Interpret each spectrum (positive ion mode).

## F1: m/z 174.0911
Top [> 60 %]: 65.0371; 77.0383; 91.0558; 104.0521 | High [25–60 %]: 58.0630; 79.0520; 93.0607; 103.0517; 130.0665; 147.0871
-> C11H12NO+; most likely C11H11NO as [M+H]+. No structure assigned. Much of the strong signal is not assigned to this ion. It comes off at 0.8 min.

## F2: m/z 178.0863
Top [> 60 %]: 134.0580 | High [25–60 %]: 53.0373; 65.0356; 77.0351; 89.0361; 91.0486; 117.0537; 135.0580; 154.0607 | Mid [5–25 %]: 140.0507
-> C10H12NO2+; most likely C10H11NO2 as [M+H]+. No structure assigned. Much of the strong signal is not assigned to this ion. It comes off at 1.3 min.

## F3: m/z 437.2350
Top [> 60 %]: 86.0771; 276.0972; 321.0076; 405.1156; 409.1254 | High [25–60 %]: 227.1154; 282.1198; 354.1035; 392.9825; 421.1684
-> Composition C18H38NaO10+; not identified further. Another ion of the same compound would help confirm this. It comes off at 1.0 min.

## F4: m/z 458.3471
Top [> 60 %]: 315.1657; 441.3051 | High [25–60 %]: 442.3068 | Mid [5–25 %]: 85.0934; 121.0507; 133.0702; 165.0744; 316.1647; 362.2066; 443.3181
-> Ion formula probably C25H48NO6+. Another ion of the same compound would help confirm this. It comes off at 2.6 min.

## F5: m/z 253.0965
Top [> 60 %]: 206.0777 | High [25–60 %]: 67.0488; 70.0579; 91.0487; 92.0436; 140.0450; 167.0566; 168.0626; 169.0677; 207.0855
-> Ion formula probably C15H13N2O2+. Another ion of the same compound would help confirm this. Much of the strong signal is not assigned to this ion. It comes off at 1.4 min.

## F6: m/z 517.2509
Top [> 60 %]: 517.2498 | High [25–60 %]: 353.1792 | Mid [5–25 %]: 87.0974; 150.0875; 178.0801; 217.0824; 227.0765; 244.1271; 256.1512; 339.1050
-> No annotation. It comes off at 1.7 min.

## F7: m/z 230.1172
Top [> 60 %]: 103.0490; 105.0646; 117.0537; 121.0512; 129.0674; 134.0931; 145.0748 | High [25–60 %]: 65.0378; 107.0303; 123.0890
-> Ion formula probably C14H16NO2+. Much of the strong signal is not assigned to this ion. It comes off at 1.6 min.

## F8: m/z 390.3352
Top [> 60 %]: 390.3355 [precursor] | Mid [5–25 %]: 89.0591; 133.0891; 195.1225 | Low [≤ 5 %]: 57.0696 [C4H9+]; 71.0861 [C5H11+]; 85.1009 [C6H13+]; 107.0681; 177.1103; 254.2891
-> Ion formula probably C25H44NO2+. A better scan would help confirm this. It comes off at 2.8 min.

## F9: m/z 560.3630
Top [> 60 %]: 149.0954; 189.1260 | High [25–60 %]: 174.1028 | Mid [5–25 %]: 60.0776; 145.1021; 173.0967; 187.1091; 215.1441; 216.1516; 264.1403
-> Unassigned. It comes off at 3.0 min.

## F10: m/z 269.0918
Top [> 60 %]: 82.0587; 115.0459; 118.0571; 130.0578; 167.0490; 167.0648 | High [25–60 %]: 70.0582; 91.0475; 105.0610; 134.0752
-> Composition C15H13N2O3+; not identified further. A better scan would help confirm this. Much of the strong signal is not assigned to this ion. It comes off at 1.7 min.

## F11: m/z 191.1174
Top [> 60 %]: 191.1164 [precursor] | High [25–60 %]: 173.1054 [C11H13N2+ (loss of H2O)] | Mid [5–25 %]: 54.0306; 70.0640 [C4H8N+]; 123.0664; 124.0690; 135.0412; 147.0894; 149.1061 [C9H13N2+ (loss of C2H2O)]; 175.1177
-> C11H15N2O+; most likely C11H14N2O as [M+H]+. No structure assigned. It comes off at 0.8 min.

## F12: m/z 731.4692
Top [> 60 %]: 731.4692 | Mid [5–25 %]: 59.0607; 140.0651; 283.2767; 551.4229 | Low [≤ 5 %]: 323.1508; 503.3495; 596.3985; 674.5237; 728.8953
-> By mass alone: 59.0607 C2H7N2+. It comes off at 2.9 min.

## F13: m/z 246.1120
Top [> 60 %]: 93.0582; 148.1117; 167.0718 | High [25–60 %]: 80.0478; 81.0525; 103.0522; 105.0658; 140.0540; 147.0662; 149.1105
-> Ion formula probably C14H16NO3+. Much of the strong signal is not assigned to this ion. It comes off at 1.8 min.

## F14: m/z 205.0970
Top [> 60 %]: 188.0703 [C11H10NO2+ (loss of NH3)] | High [25–60 %]: 146.0586 [C9H8NO+ (loss of C2H5NO)]; 189.0715 | Low [≤ 5 %]: 132.0794; 142.0611; 144.0793; 147.0611; 149.0564; 159.0883; 190.0720
-> [M+H]+ of C11H12N2O2, probably Tryptophan, NC(Cc1c[nH]c2ccccc12)C(=O)O. Class: Indoles and derivatives. It comes off at 2.0 min.
Chance of each structure for C11H12N2O2 [M+H]+: Tryptophan, NC(Cc1c[nH]c2ccccc12)C(=O)O, p=0.84 | none of these, p=0.16

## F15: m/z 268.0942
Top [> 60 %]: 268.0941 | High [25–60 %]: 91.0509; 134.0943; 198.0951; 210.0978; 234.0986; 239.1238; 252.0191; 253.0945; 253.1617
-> Ion formula probably C14H15NNaO3+. Another ion of the same compound would help confirm this. Much of the strong signal is not assigned to this ion. It comes off at 1.8 min.

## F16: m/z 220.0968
Top [> 60 %]: 55.0542 [C4H7+]; 81.0583; 94.0636 [C6H8N+]; 123.0675; 161.0743; 174.0898 [C11H12NO+ (loss of CH2O2)] | High [25–60 %]: 80.0477 [C5H6N+]; 84.0507; 160.0734; 185.0788
-> Ion formula probably C12H14NO3+. It comes off at 0.7 min.

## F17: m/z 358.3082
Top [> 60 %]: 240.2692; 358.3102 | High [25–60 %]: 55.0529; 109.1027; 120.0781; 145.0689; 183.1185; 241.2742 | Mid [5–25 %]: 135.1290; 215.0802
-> By mass alone: 55.0529 C4H7+. Tentative formulas, best first: C24H40NO+ 0.47. It comes off at 3.0 min.

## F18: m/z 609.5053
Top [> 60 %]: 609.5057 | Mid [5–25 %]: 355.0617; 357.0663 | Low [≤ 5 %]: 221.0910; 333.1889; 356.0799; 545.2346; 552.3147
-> Reads as siloxane background ion. A better scan would help confirm this. It comes off at 3.7 min.

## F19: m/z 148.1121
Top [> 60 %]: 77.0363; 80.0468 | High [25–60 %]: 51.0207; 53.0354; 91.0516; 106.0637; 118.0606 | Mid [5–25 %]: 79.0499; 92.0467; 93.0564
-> Ion formula probably C10H14N+. Much of the strong signal is not assigned to this ion. It comes off at 1.5 min.

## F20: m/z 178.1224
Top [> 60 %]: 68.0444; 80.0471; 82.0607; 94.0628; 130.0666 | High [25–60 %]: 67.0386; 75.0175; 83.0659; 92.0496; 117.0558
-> Ion formula probably C11H16NO+. Much of the strong signal is not assigned to this ion. It comes off at 1.9 min.

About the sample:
Organism or sample type: Antarctic bacteria
MS platform: Agilent QTOF
Title: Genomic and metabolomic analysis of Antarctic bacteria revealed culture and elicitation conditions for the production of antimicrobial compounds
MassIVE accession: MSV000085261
